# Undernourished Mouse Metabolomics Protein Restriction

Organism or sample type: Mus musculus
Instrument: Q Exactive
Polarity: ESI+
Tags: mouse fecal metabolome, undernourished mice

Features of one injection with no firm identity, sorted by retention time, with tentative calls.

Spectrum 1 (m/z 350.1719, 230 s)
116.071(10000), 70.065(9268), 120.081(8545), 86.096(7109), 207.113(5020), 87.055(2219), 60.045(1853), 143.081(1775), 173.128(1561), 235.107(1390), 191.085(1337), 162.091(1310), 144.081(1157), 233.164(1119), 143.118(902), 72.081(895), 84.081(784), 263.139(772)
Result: Likely Ser-Phe-Pro, NC(CO)C(=O)NC(Cc1ccccc1)C(=O)N1CCCC1C(=O)O or a close isomer (C17H23N3O5, [M+H]+). Likely class: Carboxylic acids and derivatives. Estimated probability 0.73.
Fragment ions: m/z 60.045 C2H6NO+ | m/z 70.065 C4H8N+ | m/z 72.081 C4H10N+ | m/z 84.081 C5H10N+ | m/z 86.096 C5H12N+ | m/z 87.055 C3H7N2O+ | m/z 116.071 C5H10NO2+ | m/z 120.081 C8H10N+ | m/z 143.081 C6H11N2O2+ | m/z 143.118 C7H15N2O+ | m/z 144.081 C10H10N+ | m/z 162.091 C10H12NO+ | m/z 173.128 C8H17N2O2+ | m/z 191.085 C15H11+ | m/z 207.113 C11H15N2O2+ | m/z 233.164 C14H21N2O+ | m/z 235.107 C12H15N2O3+ | m/z 263.139 C14H19N2O3+ (C3H5NO2 lost)
Ranked candidates for C17H23N3O5 [M+H]+: Ser-Phe-Pro, NC(CO)C(=O)NC(Cc1ccccc1)C(=O)N1CCCC1C(=O)O, p=73% | something else, p=27%

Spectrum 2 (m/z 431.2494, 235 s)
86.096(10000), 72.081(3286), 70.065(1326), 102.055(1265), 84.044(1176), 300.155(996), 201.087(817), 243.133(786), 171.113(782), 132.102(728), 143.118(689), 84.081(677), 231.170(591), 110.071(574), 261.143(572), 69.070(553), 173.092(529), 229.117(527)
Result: [M+H]+ of C19H34N4O7; a weak lead is CCC(C)C(N)C(=O)NC(C)C(=O)NC(C(=O)NC(CCC(=O)O)C(=O)O)C(C)C or something close to it. Estimated probability 0.51.
Fragment ions: m/z 69.070 C5H9+ | m/z 70.065 C4H8N+ | m/z 72.081 C4H10N+ | m/z 84.044 C4H6NO+ | m/z 84.081 C5H10N+ | m/z 86.096 C5H12N+ | m/z 102.055 C4H8NO2+ | m/z 110.071 C5H8N3+ | m/z 132.102 C6H14NO2+ | m/z 143.118 C7H15N2O+ | m/z 171.113 C8H15N2O2+ | m/z 173.092 C7H13N2O3+ | m/z 201.087 C8H13N2O4+ | m/z 229.117 C10H17N2O4+ | m/z 231.170 C11H23N2O3+ | m/z 243.133 C11H19N2O4+ | m/z 261.143 C11H21N2O5+ | m/z 300.155 C13H22N3O5+

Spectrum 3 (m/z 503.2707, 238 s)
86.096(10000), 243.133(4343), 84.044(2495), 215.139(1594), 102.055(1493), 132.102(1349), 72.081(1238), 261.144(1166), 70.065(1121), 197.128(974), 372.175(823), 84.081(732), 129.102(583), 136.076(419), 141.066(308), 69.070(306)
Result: [M+H]+ of C22H38N4O9; a weak lead is CC(C)CC(N)C(=O)NC(CCC(=O)O)C(=O)NC(CCC(=O)O)C(=O)NC(CC(C)C)C(=O)O or something close to it. Likely class: Polypeptides. Estimated probability 0.52.
Fragment ions: m/z 70.065 C4H8N+ | m/z 72.081 C4H10N+ | m/z 84.044 C4H6NO+ | m/z 84.081 C5H10N+ | m/z 86.096 C5H12N+ | m/z 102.055 C4H8NO2+ | m/z 129.102 C6H13N2O+ | m/z 132.102 C6H14NO2+ | m/z 136.076 C8H10NO+ | m/z 197.128 C10H17N2O2+ | m/z 215.139 C10H19N2O3+ | m/z 243.133 C11H19N2O4+ | m/z 261.144 C11H21N2O5+ | m/z 372.175 C16H26N3O7+
Ranked candidates for C22H38N4O9 [M+H]+: CC(C)CC(N)C(=O)NC(CCC(=O)O)C(=O)NC(CCC(=O)O)C(=O)NC(CC(C)C)C(=O)O, p=34% | something else, p=66%

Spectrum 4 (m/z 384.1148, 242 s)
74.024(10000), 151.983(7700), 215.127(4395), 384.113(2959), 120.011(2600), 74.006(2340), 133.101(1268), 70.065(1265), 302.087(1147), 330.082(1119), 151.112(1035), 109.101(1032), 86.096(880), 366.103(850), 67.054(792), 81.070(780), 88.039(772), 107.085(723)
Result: Losses from the precursor: 3 H2O to 330.082. Candidate ion formulas, none certain: C14H26NO7S2+ (score 0.85, explains 97%). If right, neutral C14H25NO7S2, [M+H]+. Under C14H26NO7S2+: fragments: 366.103 C14H24NO6S2+, 330.082 C14H20NO4S2+, 302.087 C13H20NO3S2+, 215.127 C11H19O4+, 151.112 C10H15O+, 133.101 C10H13+, 120.011 C3H6NO2S+, 109.101 C8H13+, 107.085 C8H11+, 88.039 C3H6NO2+, 86.096 C5H12N+, 81.070 C6H9+, 74.024 C2H4NO2+, 74.006 C2H4NS+, 70.065 C4H8N+, 67.054 C5H7+. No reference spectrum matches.

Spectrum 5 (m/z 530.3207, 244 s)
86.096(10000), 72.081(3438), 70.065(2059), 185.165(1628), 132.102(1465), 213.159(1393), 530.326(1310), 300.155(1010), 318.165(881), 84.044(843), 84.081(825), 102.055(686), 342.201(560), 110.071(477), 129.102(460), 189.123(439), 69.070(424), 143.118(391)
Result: Likely formula C24H43N5O8 ([M+H]+, ion C24H44N5O8+). Estimated probability 0.76.
Fragment ions: m/z 69.070 C5H9+ | m/z 70.065 C4H8N+ | m/z 72.081 C4H10N+ | m/z 84.044 C4H6NO+ | m/z 84.081 C5H10N+ | m/z 86.096 C5H12N+ | m/z 102.055 C4H8NO2+ | m/z 110.071 C5H8N3+ | m/z 129.102 C6H13N2O+ | m/z 132.102 C6H14NO2+ | m/z 185.165 C10H21N2O+ | m/z 189.123 C8H17N2O3+ | m/z 213.159 C11H21N2O2+ | m/z 300.155 C13H22N3O5+ | m/z 318.165 C13H24N3O6+ | m/z 342.201 C16H28N3O5+

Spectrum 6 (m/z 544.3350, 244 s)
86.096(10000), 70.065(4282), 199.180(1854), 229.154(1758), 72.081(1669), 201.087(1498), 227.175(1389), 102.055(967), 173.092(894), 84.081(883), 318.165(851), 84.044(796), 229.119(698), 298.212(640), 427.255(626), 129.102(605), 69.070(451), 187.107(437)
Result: Likely formula C25H45N5O8 ([M+H]+, ion C25H46N5O8+). Estimated probability 0.90.
Fragment ions: m/z 69.070 C5H9+ | m/z 70.065 C4H8N+ | m/z 72.081 C4H10N+ | m/z 84.044 C4H6NO+ | m/z 84.081 C5H10N+ | m/z 86.096 C5H12N+ | m/z 102.055 C4H8NO2+ | m/z 129.102 C6H13N2O+ | m/z 173.092 C7H13N2O3+ | m/z 187.107 C8H15N2O3+ | m/z 199.180 C11H23N2O+ | m/z 201.087 C8H13N2O4+ | m/z 227.175 C12H23N2O2+ | m/z 229.119 C10H17N2O4+ | m/z 229.154 C11H21N2O3+ | m/z 298.212 C15H28N3O3+ | m/z 318.165 C13H24N3O6+ | m/z 427.255 C20H35N4O6+

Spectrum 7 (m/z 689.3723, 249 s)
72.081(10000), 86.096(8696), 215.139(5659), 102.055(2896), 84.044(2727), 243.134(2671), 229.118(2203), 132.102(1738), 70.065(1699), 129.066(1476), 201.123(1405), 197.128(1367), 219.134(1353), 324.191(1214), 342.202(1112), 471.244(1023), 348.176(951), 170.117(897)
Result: Likely formula C30H52N6O12 ([M+H]+, ion C30H53N6O12+). Likely class: Carboxylic acids and derivatives. Estimated probability 0.89.
Fragment ions: m/z 70.065 C4H8N+ | m/z 72.081 C4H10N+ | m/z 84.044 C4H6NO+ | m/z 86.096 C5H12N+ | m/z 102.055 C4H8NO2+ | m/z 129.066 C5H9N2O2+ | m/z 132.102 C6H14NO2+ | m/z 170.117 C9H16NO2+ | m/z 197.128 C10H17N2O2+ | m/z 201.123 C9H17N2O3+ | m/z 215.139 C10H19N2O3+ | m/z 219.134 C9H19N2O4+ | m/z 229.118 C10H17N2O4+ | m/z 243.134 C11H19N2O4+ | m/z 324.191 C16H26N3O4+ | m/z 342.202 C16H28N3O5+ | m/z 348.176 C14H26N3O7+

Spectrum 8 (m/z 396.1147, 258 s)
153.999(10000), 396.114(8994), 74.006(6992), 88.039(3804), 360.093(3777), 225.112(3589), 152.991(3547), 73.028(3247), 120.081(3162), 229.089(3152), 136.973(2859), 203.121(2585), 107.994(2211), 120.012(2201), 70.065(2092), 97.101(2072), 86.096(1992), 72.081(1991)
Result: Best ion formula, uncertain: C15H26NO7S2+. Estimated probability 0.66.
Fragment ions: m/z 70.065 C4H8N+ | m/z 72.081 C4H10N+ | m/z 73.028 C3H5O2+ | m/z 74.006 C2H4NS+ | m/z 86.096 C5H12N+ | m/z 88.039 C3H6NO2+ | m/z 97.101 C7H13+ | m/z 120.012 C3H6NO2S+ | m/z 120.081 C8H10N+ | m/z 136.973 C3H5O2S2+ | m/z 225.112 C12H17O4+ | m/z 229.089 C11H17O3S+ | m/z 360.093 C15H22NO5S2+ (2 H2O lost) | m/z 396.114 precursor
Ranked candidates for C15H25NO7S2 [M+H]+: NC(CSSC(CC(=O)CCCCCCCC(=O)O)C(=O)O)C(=O)O (in silico), p=11% | something else, p=89%

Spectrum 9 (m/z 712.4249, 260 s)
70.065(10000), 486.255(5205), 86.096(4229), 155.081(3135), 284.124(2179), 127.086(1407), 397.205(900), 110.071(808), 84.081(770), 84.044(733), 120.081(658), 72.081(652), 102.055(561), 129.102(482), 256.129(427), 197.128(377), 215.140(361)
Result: Likely formula C33H57N7O10 ([M+H]+, ion C33H58N7O10+). Estimated probability 0.85.
Fragment ions: m/z 70.065 C4H8N+ | m/z 72.081 C4H10N+ | m/z 84.044 C4H6NO+ | m/z 84.081 C5H10N+ | m/z 86.096 C5H12N+ | m/z 102.055 C4H8NO2+ | m/z 110.071 C5H8N3+ | m/z 120.081 C8H10N+ | m/z 127.086 C6H11N2O+ | m/z 129.102 C6H13N2O+ | m/z 155.081 C7H11N2O2+ | m/z 256.129 C11H18N3O4+ | m/z 284.124 C12H18N3O5+ | m/z 486.255 C21H36N5O8+

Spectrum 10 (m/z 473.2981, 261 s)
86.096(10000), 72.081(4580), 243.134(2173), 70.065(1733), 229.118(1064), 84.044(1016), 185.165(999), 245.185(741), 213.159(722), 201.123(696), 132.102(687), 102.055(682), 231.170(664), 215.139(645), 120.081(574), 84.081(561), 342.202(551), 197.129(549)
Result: Likely formula C22H40N4O7 ([M+H]+, ion C22H41N4O7+). Estimated probability 0.72.
Fragment ions: m/z 70.065 C4H8N+ | m/z 72.081 C4H10N+ | m/z 84.044 C4H6NO+ | m/z 84.081 C5H10N+ | m/z 86.096 C5H12N+ | m/z 102.055 C4H8NO2+ | m/z 120.081 C8H10N+ | m/z 132.102 C6H14NO2+ | m/z 185.165 C10H21N2O+ | m/z 197.129 C10H17N2O2+ | m/z 201.123 C9H17N2O3+ | m/z 213.159 C11H21N2O2+ | m/z 215.139 C10H19N2O3+ | m/z 229.118 C10H17N2O4+ | m/z 231.170 C11H23N2O3+ | m/z 243.134 C11H19N2O4+ | m/z 245.185 C12H25N2O3+ | m/z 342.202 C16H28N3O5+

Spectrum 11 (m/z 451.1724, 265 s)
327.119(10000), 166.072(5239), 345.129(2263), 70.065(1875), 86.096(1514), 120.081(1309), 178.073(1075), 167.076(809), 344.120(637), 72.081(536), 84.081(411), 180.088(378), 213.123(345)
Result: Low-mass fragments fit 166.072 C6H8N5O+, 120.081 C8H10N+, 86.096 C5H12N+, 72.081 C4H10N+, 70.065 C4H8N+. Candidate ion formulas, none certain: C22H23N6O5+ (score 0.12, explains 89%). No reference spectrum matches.

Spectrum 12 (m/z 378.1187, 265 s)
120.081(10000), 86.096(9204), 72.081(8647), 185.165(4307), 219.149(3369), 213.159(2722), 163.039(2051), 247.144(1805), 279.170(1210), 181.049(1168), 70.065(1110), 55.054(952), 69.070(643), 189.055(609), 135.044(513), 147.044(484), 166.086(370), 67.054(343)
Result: Best ion formula, uncertain: C18H20NO8+. This scan alone may not settle the call. Estimated probability 0.72.
Fragment ions: m/z 55.054 C4H7+ | m/z 69.070 C5H9+ | m/z 135.044 C8H7O2+ | m/z 147.044 C9H7O2+ | m/z 163.039 C9H7O3+ | m/z 181.049 C9H9O4+ | m/z 189.055 C11H9O3+

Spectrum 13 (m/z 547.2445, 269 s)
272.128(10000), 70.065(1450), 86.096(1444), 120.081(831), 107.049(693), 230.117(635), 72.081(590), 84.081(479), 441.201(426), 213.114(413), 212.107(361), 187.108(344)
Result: Low-mass fragments fit 120.081 C8H10N+, 107.049 C7H7O+, 86.096 C5H12N+, 72.081 C4H10N+, 70.065 C4H8N+. Candidate ion formulas, none certain: C31H35N2O7+ (score 0.17, explains 89%); C19H39N4O14+ (score 0.10, explains 92%). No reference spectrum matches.

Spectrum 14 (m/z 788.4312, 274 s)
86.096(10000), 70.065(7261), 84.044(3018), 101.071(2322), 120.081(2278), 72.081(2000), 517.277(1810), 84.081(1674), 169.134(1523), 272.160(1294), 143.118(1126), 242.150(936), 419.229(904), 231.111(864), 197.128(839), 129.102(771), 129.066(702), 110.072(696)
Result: Likely formula C37H57N9O10 ([M+H]+, ion C37H58N9O10+). Likely class: Polypeptides. Estimated probability 0.79.
Fragment ions: m/z 70.065 C4H8N+ | m/z 72.081 C4H10N+ | m/z 84.044 C4H6NO+ | m/z 84.081 C5H10N+ | m/z 86.096 C5H12N+ | m/z 101.071 C4H9N2O+ | m/z 110.072 C5H8N3+ | m/z 120.081 C8H10N+ | m/z 129.066 C5H9N2O2+ | m/z 129.102 C6H13N2O+ | m/z 143.118 C7H15N2O+ | m/z 169.134 C9H17N2O+ | m/z 197.128 C10H17N2O2+ | m/z 242.150 C11H20N3O3+ | m/z 272.160 C12H22N3O4+

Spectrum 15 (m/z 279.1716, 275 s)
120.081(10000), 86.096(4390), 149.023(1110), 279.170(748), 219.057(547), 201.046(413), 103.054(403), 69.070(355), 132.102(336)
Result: [M+H]+ of C15H22N2O3; a weak lead is H-Phe-Leu-OH, CC(C)CC(NC(=O)C(N)Cc1ccccc1)C(=O)O or something close to it. Likely class: Carboxylic acids and derivatives. Estimated probability 0.54.
Fragment ions: m/z 86.096 C5H12N+ | m/z 103.054 C8H7+ | m/z 120.081 C8H10N+ | m/z 149.023 C8H5O3+ | m/z 279.170 precursor
